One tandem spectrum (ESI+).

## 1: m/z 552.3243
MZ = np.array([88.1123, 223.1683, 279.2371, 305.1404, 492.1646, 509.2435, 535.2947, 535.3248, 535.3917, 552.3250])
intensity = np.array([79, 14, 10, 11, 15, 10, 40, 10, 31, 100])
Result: Small ions: 88.1123 C5H14N+. Elutes at 1.9 min.

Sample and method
Method: positive mode
Run type: pooled QC
Data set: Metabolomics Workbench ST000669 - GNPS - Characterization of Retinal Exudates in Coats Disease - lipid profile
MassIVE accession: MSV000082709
